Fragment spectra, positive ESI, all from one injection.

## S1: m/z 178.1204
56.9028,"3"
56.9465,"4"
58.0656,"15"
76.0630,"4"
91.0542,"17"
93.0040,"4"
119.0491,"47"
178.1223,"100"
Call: Likely formula C11H15NO ([M+H]+, ion C11H16NO+). RT 201 s.
Peak formulas, by exact mass: 58.0656: C3H8N+; 91.0542: C7H7+; 119.0491: C8H7O+; 178.1223: C11H16NO+ (precursor)

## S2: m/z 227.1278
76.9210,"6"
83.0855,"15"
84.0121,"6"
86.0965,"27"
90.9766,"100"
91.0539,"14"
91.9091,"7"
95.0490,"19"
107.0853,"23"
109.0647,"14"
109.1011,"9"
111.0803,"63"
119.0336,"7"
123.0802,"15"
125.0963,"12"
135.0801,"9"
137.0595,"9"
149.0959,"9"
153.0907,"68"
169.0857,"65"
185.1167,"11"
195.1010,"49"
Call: Precursor loses CH4O to 195.1010, C2H2O to 185.1167. Small ions: 149.0959 C10H13O+, 135.0801 C9H11O+, 125.0963 C8H13O+, 123.0802 C8H11O+, 119.0336 C4H7O4+, 111.0803 C7H11O+, 109.1011 C8H13+, 109.0647 C7H9O+, 107.0853 C8H11+, 95.0490 C6H7O+, 91.0539 C7H7+, 86.0965 C5H12N+, 83.0855 C6H11+. RT 199 s.

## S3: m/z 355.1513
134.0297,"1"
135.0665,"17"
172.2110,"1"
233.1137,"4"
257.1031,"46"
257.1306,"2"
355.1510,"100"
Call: Ion formula probably C19H24NaO5+. Another ion of the same compound would help confirm this. RT 203 s.

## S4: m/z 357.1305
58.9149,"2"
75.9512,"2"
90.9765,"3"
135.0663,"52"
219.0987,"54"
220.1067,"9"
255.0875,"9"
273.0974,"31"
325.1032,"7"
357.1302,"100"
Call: Precursor loses CH4O to 325.1032. Small ions: 135.0663 C6H7N4+. Tentative formulas, best first: C16H17N6O4+ (score 0.50, explains 79%). RT 185 s.

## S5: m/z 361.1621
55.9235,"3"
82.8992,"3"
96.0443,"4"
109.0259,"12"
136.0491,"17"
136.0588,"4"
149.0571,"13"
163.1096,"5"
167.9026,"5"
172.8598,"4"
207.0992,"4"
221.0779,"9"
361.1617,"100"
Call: Likely formula C18H26O6 ([M+Na]+, ion C18H26NaO6+). This scan alone may not settle the call. RT 239 s.
Chance of each structure for C18H26O6 [M+Na]+: Trimethylolpropane trimethacrylate, C=C(C)C(=O)OCC(CC)(COC(=O)C(=C)C)COC(=O)C(=C)C 0.36; tris(prop-2-enyl) 1-methylpentane-1,2,4-tricarboxylate, C=CCOC(=O)C(C)CC(C(=O)OCC=C)C(C)C(=O)OCC=C 0.05; bis(2-methylprop-2-enoyl) decanedioate, C=C(C)C(=O)OC(=O)CCCCCCCCC(=O)OC(=O)C(=C)C 0.04; 1,1-bis(2-methylprop-2-enoyloxy)hexyl 2-methylprop-2-enoate, C=C(C)C(=O)OC(CCCCC)(OC(=O)C(=C)C)OC(=O)C(=C)C 0.03; tris(prop-2-enyl) 1-methylpentane-1,2,5-tricarboxylate, C=CCOC(=O)CCCC(C(=O)OCC=C)C(C)C(=O)OCC=C 0.03; not listed 0.49
Peak formulas, by exact mass: 109.0259: C4H6NaO2+; 149.0571: C7H10NaO2+; 163.1096: C9H16NaO+; 207.0992: C10H16NaO3+; 221.0779: C10H14NaO4+; 361.1617: C18H26NaO6+ (precursor)

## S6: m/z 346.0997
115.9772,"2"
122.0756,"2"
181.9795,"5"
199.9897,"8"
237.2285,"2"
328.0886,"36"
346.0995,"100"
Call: Precursor loses H2O to 328.0886. Tentative formulas, best first: C22H17ClNO+ (score 0.15, explains 72%). RT 185 s.

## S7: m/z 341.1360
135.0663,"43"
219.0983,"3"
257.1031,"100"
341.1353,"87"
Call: Likely formula C16H16N6O3 ([M+H]+, ion C16H17N6O3+). RT 184 s.
Chance of each structure for C16H16N6O3 [M+H]+: clathridimine, CN1C(=N)NC(=Nc2nc(Cc3ccc4c(c3)OCO4)cn2C)C1=O 0.14; Cc1noc(CNc2ncc(Cc3ccc4c(c3)OCO4)c(N)n2)n1 (in silico) 0.05; not listed 0.81
Peak formulas, by exact mass: 135.0663: C6H7N4+; 257.1031: C13H13N4O2+; 341.1353: C16H17N6O3+ (precursor)

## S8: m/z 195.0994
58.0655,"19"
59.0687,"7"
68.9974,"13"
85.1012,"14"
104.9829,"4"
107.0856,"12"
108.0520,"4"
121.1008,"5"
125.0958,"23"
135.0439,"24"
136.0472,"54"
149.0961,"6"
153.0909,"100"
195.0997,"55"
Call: Small ions: 125.0958 C8H13O+, 85.1012 C6H13+, 58.0655 C3H8N+. RT 197 s.

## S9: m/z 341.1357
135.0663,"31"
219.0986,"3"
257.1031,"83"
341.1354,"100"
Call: Likely formula C16H16N6O3 ([M+H]+, ion C16H17N6O3+). RT 207 s.
Chance of each structure for C16H16N6O3 [M+H]+: clathridimine, CN1C(=N)NC(=Nc2nc(Cc3ccc4c(c3)OCO4)cn2C)C1=O 0.14; Cc1noc(CNc2ncc(Cc3ccc4c(c3)OCO4)c(N)n2)n1 (in silico) 0.05; not listed 0.81
Peak formulas, by exact mass: 135.0663: C6H7N4+; 257.1031: C13H13N4O2+; 341.1354: C16H17N6O3+ (precursor)

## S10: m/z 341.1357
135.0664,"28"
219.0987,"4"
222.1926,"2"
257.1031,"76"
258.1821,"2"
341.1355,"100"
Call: Likely formula C16H16N6O3 ([M+H]+, ion C16H17N6O3+). RT 230 s.
Chance of each structure for C16H16N6O3 [M+H]+: clathridimine, CN1C(=N)NC(=Nc2nc(Cc3ccc4c(c3)OCO4)cn2C)C1=O 0.14; Cc1noc(CNc2ncc(Cc3ccc4c(c3)OCO4)c(N)n2)n1 (in silico) 0.05; not listed 0.81
Peak formulas, by exact mass: 135.0664: C6H7N4+; 219.0987: C9H11N6O+; 257.1031: C13H13N4O2+; 341.1355: C16H17N6O3+ (precursor)

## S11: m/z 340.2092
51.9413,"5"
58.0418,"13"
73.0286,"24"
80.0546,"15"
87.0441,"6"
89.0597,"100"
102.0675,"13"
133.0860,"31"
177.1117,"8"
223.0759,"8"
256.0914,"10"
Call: Ion formula probably C16H31NNaO5+. Another ion of the same compound would help confirm this. RT 191 s.
Peak formulas, by exact mass: 73.0286: C3H5O2+; 87.0441: C4H7O2+; 89.0597: C4H9O2+; 177.1117: C8H17O4+

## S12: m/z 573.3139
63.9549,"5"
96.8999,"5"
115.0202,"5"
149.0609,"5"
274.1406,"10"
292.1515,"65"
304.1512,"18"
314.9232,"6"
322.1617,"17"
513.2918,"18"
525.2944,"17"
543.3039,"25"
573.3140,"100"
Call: Ion formula probably C29H46N2NaO8+. Another ion of the same compound would help confirm this. RT 233 s.
Peak formulas, by exact mass: 274.1406: C14H21NNaO3+; 292.1515: C14H23NNaO4+; 304.1512: C15H23NNaO4+; 322.1617: C15H25NNaO5+; 513.2918: C27H42N2NaO6+; 525.2944: C28H42N2NaO6+; 543.3039: C28H44N2NaO7+; 573.3140: C29H46N2NaO8+ (precursor)

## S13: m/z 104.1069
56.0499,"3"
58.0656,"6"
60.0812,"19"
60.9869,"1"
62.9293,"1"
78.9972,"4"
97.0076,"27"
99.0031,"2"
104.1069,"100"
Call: The ion is C5H14NO+. RT 201 s.

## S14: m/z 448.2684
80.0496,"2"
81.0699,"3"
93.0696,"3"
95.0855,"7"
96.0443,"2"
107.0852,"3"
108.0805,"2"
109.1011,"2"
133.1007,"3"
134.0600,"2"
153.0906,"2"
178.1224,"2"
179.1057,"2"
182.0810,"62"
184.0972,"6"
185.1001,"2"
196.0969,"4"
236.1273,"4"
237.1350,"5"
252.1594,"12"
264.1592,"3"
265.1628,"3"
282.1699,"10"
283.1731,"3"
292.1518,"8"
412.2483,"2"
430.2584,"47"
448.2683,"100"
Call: Likely formula C25H37NO6 ([M+H]+, ion C25H38NO6+). Class: Prenol lipids. RT 247 s.
Peak formulas, by exact mass: 81.0699: C6H9+; 93.0696: C7H9+; 95.0855: C7H11+; 107.0852: C8H11+; 153.0906: C9H13O2+; 182.0810: C9H12NO3+; 184.0972: C9H14NO3+; 196.0969: C10H14NO3+; 236.1273: C13H18NO3+; 252.1594: C14H22NO3+; 264.1592: C15H22NO3+; 282.1699: C15H24NO4+; 430.2584: C25H36NO5+; 448.2683: C25H38NO6+ (precursor)

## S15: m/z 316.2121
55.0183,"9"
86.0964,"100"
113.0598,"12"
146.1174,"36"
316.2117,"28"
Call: Likely formula C16H29NO5 ([M+H]+, ion C16H30NO5+). This scan alone may not settle the call. RT 184 s.
Chance of each structure for C16H29NO5 [M+H]+: CC(C)CC(NC(=O)CCCCCCCCC(=O)O)C(=O)O (in silico) 0.08; CCC(C)C(NC(=O)CCCCCCCCC(=O)O)C(=O)O (in silico) 0.04; not listed 0.88
Peak formulas, by exact mass: 55.0183: C3H3O+; 86.0964: C5H12N+; 113.0598: C6H9O2+; 146.1174: C7H16NO2+; 316.2117: C16H30NO5+ (precursor)

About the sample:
Source given for the study: environmental samples
MS platform: Q Exactive
Method: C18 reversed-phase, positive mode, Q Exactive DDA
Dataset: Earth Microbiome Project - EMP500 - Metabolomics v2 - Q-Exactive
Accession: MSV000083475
